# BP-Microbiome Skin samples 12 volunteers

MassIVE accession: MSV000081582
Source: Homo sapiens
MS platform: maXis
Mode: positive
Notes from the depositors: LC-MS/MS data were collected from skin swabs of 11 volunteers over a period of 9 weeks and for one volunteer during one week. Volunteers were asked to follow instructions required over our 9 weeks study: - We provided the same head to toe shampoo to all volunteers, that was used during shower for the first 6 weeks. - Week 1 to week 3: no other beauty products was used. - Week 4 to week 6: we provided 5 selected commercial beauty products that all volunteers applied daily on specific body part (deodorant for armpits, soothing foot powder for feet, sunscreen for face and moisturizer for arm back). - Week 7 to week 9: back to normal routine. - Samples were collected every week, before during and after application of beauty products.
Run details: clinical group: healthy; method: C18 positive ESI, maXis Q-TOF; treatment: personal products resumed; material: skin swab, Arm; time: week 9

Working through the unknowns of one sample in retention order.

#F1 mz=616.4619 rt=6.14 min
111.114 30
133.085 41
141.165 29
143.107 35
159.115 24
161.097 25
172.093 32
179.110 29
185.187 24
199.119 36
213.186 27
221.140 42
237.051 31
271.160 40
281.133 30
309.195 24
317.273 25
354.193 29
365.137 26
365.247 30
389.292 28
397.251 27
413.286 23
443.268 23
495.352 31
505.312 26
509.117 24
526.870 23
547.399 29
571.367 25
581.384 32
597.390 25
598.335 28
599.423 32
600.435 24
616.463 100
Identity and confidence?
Tentative composition C30H66NO11+. This ion alone may not settle the call. Much of the strong signal is not assigned to this ion.

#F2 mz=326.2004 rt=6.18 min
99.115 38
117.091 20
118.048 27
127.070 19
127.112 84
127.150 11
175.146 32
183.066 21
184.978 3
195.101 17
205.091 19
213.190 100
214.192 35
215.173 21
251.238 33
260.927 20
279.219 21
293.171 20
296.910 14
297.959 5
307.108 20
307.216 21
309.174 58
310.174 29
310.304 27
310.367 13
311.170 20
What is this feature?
Precursor loses NH3 to 309.174. Low-mass fragments fit 99.115 C7H15+.

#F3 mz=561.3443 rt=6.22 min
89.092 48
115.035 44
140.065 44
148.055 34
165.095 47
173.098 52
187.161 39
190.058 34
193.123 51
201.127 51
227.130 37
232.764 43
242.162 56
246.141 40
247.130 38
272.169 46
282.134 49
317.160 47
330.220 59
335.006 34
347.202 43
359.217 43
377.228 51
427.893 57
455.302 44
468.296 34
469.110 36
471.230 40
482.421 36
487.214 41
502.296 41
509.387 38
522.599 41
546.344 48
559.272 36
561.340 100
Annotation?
Tentative composition C32H49O8+. This spectrum alone may not be enough to confirm it. Much of the strong signal is not assigned to this ion.
